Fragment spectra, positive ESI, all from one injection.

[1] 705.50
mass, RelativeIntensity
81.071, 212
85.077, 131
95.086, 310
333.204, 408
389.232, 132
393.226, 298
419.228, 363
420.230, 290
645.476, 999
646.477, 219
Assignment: Small ions: 95.086 C7H11+, 85.077 C4H9N2+, 81.071 C6H9+. Retention 8.3 min.

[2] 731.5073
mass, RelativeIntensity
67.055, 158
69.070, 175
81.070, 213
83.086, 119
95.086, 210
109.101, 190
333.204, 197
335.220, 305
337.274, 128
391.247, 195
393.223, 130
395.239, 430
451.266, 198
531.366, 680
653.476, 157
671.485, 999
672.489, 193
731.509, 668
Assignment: Small ions: 109.101 C8H13+, 95.086 C7H11+, 83.086 C6H11+, 81.070 C6H9+, 69.070 C5H9+, 67.055 C5H7+. Retention 8.3 min.

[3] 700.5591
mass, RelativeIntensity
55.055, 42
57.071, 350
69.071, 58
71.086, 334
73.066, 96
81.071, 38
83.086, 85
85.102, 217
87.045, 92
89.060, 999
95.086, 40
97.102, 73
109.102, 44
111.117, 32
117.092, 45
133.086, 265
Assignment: Small ions: 97.102 C7H13+, 89.060 C4H9O2+, 87.045 C4H7O2+, 85.102 C6H13+, 83.086 C6H11+, 73.066 C4H9O+, 71.086 C5H11+, 69.071 C5H9+, 57.071 C4H9+. Often a marker: 89.060 (polyethylene glycol unit); isomers are possible. Retention 8.2 min.

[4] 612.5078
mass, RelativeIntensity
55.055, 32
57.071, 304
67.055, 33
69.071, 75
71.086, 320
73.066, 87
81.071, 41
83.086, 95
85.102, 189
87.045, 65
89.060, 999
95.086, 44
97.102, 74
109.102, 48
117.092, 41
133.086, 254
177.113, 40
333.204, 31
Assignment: Small ions: 97.102 C7H13+, 89.060 C4H9O2+, 87.045 C4H7O2+, 85.102 C6H13+, 83.086 C6H11+, 73.066 C4H9O+, 71.086 C5H11+, 69.071 C5H9+, 57.071 C4H9+. Often a marker: 89.060 (polyethylene glycol unit); isomers are possible. Retention 8.2 min.

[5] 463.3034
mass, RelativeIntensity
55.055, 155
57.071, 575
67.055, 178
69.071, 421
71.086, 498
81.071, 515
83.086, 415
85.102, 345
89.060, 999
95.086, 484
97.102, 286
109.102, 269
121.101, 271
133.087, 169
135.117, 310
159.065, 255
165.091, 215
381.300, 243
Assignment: Small ions: 135.117 C10H15+, 133.087 C6H13O3+, 109.102 C8H13+, 97.102 C7H13+, 95.086 C7H11+, 89.060 C4H9O2+, 85.102 C6H13+, 83.086 C6H11+, 81.071 C6H9+, 71.086 C5H11+, 69.071 C5H9+, 67.055 C5H7+, 57.071 C4H9+, 55.055 C4H7+. Often a marker: 133.087 (polyethylene glycol unit), 89.060 (polyethylene glycol unit); isomers are possible. Retention 8.3 min.

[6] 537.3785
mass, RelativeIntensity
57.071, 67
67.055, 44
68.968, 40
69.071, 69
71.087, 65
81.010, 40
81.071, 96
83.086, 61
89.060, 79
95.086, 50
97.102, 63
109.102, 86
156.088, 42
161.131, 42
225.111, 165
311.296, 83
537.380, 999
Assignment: Small ions: 109.102 C8H13+, 97.102 C7H13+, 95.086 C7H11+, 89.060 C4H9O2+, 83.086 C6H11+, 81.071 C6H9+, 71.087 C5H11+, 69.071 C5H9+, 67.055 C5H7+, 57.071 C4H9+. Often a marker: 89.060 (polyethylene glycol unit); isomers are possible. Retention 8.3 min.

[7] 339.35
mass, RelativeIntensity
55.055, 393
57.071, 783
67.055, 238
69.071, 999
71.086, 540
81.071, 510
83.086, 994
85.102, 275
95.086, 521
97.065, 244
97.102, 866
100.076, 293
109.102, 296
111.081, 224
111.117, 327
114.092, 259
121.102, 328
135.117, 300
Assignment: Small ions: 135.117 C10H15+, 111.117 C8H15+, 111.081 C7H11O+, 109.102 C8H13+, 100.076 C5H10NO+, 97.102 C7H13+, 97.065 C6H9O+, 95.086 C7H11+, 85.102 C6H13+, 83.086 C6H11+, 81.071 C6H9+, 71.086 C5H11+, 69.071 C5H9+, 67.055 C5H7+, 57.071 C4H9+, 55.055 C4H7+. Retention 8.4 min.

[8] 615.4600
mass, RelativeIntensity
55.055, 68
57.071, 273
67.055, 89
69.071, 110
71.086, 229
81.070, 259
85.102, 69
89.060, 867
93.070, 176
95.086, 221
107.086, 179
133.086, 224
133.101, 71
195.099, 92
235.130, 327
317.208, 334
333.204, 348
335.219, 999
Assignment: Small ions: 133.101 C10H13+, 107.086 C8H11+, 95.086 C7H11+, 93.070 C7H9+, 89.060 C4H9O2+, 85.102 C6H13+, 81.070 C6H9+, 71.086 C5H11+, 69.071 C5H9+, 67.055 C5H7+, 57.071 C4H9+, 55.055 C4H7+. Often a marker: 89.060 (polyethylene glycol unit); isomers are possible. Retention 8.3 min.

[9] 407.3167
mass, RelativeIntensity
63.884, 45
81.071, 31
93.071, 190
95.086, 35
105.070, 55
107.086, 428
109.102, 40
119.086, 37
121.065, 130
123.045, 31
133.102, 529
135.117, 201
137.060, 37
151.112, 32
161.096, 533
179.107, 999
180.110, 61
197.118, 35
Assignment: Small ions: 135.117 C10H15+, 133.102 C10H13+, 107.086 C8H11+, 105.070 C8H9+, 93.071 C7H9+. Retention 8.2 min.

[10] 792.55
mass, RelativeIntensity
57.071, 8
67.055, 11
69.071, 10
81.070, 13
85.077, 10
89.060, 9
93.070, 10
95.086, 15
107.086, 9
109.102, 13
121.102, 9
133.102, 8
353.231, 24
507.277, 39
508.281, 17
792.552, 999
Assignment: Small ions: 133.102 C10H13+, 109.102 C8H13+, 107.086 C8H11+, 95.086 C7H11+, 93.070 C7H9+, 89.060 C4H9O2+, 85.077 C4H9N2+, 81.070 C6H9+, 69.071 C5H9+, 67.055 C5H7+, 57.071 C4H9+. Often a marker: 89.060 (polyethylene glycol unit); isomers are possible. Retention 8.3 min.

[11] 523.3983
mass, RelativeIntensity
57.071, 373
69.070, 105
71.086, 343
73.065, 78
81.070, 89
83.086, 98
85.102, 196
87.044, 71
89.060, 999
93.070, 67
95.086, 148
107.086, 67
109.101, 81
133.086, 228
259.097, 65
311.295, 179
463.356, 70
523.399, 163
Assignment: Small ions: 109.101 C8H13+, 107.086 C8H11+, 95.086 C7H11+, 93.070 C7H9+, 89.060 C4H9O2+, 87.044 C4H7O2+, 85.102 C6H13+, 83.086 C6H11+, 81.070 C6H9+, 73.065 C4H9O+, 71.086 C5H11+, 69.070 C5H9+, 57.071 C4H9+. Often a marker: 89.060 (polyethylene glycol unit); isomers are possible. Retention 8.2 min.

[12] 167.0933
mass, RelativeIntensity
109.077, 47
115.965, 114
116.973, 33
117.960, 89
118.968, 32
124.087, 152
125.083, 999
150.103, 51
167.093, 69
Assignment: No annotation. Retention 8.2 min.

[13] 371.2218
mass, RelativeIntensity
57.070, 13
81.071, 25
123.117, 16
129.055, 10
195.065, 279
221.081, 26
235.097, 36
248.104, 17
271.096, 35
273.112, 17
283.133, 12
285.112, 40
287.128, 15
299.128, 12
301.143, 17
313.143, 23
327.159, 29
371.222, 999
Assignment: Small ions: 123.117 C9H15+, 81.071 C6H9+. Retention 8.3 min.

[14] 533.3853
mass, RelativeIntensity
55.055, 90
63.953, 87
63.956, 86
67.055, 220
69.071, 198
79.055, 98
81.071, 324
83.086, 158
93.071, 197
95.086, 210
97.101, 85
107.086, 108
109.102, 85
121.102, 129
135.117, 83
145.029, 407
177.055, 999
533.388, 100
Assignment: Small ions: 135.117 C10H15+, 109.102 C8H13+, 107.086 C8H11+, 97.101 C7H13+, 95.086 C7H11+, 93.071 C7H9+, 83.086 C6H11+, 81.071 C6H9+, 79.055 C6H7+, 69.071 C5H9+, 67.055 C5H7+, 55.055 C4H7+. Retention 8.4 min.

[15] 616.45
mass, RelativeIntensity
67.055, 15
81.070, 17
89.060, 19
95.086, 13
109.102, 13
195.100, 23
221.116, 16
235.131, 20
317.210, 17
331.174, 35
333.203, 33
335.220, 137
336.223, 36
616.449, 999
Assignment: Small ions: 109.102 C8H13+, 95.086 C7H11+, 89.060 C4H9O2+, 81.070 C6H9+, 67.055 C5H7+. Retention 8.4 min.

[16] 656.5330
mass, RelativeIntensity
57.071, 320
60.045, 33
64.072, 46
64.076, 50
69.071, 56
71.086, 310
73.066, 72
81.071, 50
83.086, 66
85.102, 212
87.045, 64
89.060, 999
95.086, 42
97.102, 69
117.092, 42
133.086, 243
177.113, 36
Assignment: Small ions: 97.102 C7H13+, 89.060 C4H9O2+, 87.045 C4H7O2+, 85.102 C6H13+, 83.086 C6H11+, 73.066 C4H9O+, 71.086 C5H11+, 69.071 C5H9+, 57.071 C4H9+. Often a marker: 89.060 (polyethylene glycol unit); isomers are possible. Retention 8.2 min.

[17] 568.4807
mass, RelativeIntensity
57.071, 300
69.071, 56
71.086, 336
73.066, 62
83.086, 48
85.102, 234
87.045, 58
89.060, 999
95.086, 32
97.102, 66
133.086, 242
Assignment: Small ions: 97.102 C7H13+, 89.060 C4H9O2+, 87.045 C4H7O2+, 85.102 C6H13+, 73.066 C4H9O+, 71.086 C5H11+, 69.071 C5H9+, 57.071 C4H9+. Often a marker: 89.060 (polyethylene glycol unit); isomers are possible. Retention 8.2 min.

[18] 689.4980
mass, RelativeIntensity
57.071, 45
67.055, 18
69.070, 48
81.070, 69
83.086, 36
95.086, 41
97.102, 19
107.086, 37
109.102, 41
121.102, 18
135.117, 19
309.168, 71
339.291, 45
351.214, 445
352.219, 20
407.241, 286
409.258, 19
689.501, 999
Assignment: Small ions: 109.102 C8H13+, 107.086 C8H11+, 95.086 C7H11+, 83.086 C6H11+, 81.070 C6H9+, 69.070 C5H9+, 57.071 C4H9+. Retention 8.3 min.

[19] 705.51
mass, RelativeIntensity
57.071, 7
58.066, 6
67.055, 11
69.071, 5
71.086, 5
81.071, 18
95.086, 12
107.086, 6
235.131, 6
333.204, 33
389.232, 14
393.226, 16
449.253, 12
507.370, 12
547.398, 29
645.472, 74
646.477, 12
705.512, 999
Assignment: Small ions: 107.086 C8H11+, 95.086 C7H11+, 81.071 C6H9+, 71.086 C5H11+, 69.071 C5H9+, 67.055 C5H7+, 58.066 C3H8N+, 57.071 C4H9+. Retention 8.4 min.

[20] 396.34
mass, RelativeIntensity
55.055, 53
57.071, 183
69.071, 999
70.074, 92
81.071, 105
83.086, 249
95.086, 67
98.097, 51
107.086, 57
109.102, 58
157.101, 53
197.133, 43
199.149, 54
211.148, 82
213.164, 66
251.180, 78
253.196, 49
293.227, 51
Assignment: Small ions: 157.101 C12H13+, 109.102 C8H13+, 107.086 C8H11+, 98.097 C6H12N+, 95.086 C7H11+, 83.086 C6H11+, 81.071 C6H9+, 69.071 C5H9+, 57.071 C4H9+, 55.055 C4H7+. Retention 8.2 min.

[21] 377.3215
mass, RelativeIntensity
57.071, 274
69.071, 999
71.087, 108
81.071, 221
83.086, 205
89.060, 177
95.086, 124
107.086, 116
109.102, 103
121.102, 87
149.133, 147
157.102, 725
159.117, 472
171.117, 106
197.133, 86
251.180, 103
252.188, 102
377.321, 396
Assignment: Small ions: 171.117 C13H15+, 159.117 C12H15+, 157.102 C12H13+, 149.133 C11H17+, 109.102 C8H13+, 107.086 C8H11+, 95.086 C7H11+, 89.060 C4H9O2+, 83.086 C6H11+, 81.071 C6H9+, 71.087 C5H11+, 69.071 C5H9+, 57.071 C4H9+. Often a marker: 89.060 (polyethylene glycol unit); isomers are possible. Retention 8.2 min.

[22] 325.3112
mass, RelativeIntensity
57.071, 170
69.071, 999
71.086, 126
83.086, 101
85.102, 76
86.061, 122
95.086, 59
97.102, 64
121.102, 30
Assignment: Small ions: 97.102 C7H13+, 95.086 C7H11+, 86.061 C4H8NO+, 85.102 C6H13+, 83.086 C6H11+, 71.086 C5H11+, 69.071 C5H9+, 57.071 C4H9+. Retention 8.3 min.

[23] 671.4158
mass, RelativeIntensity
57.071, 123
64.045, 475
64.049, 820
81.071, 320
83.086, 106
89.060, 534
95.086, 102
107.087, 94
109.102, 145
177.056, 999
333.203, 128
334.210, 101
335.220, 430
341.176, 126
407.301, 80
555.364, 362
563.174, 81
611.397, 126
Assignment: Small ions: 109.102 C8H13+, 107.087 C8H11+, 95.086 C7H11+, 89.060 C4H9O2+, 83.086 C6H11+, 81.071 C6H9+, 57.071 C4H9+. Often a marker: 89.060 (polyethylene glycol unit); isomers are possible. Retention 8.3 min.

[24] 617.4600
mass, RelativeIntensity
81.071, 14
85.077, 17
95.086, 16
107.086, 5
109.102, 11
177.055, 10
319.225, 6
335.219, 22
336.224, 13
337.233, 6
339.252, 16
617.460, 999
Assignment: Small ions: 109.102 C8H13+, 107.086 C8H11+, 95.086 C7H11+, 85.077 C4H9N2+, 81.071 C6H9+. Retention 8.4 min.

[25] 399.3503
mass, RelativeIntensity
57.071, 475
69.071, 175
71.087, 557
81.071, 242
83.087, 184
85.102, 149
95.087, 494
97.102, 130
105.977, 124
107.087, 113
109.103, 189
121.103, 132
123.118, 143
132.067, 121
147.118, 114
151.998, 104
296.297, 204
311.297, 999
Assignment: Small ions: 147.118 C11H15+, 132.067 C5H10NO3+, 109.103 C8H13+, 107.087 C8H11+, 97.102 C7H13+, 85.102 C6H13+, 83.087 C6H11+, 81.071 C6H9+. Retention 8.3 min.

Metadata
Sample origin: Euphorbiaceae
MS platform: Q-Exactive Plus
Preparation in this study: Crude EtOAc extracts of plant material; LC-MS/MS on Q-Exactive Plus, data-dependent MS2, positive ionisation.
Setting: New Caledonia
Method: Q-Exactive Plus, ddMS2, positive mode
Extract: ethyl acetate
Material: plant crude extract
Dataset: New Caledonian Euphorbiaceae part2
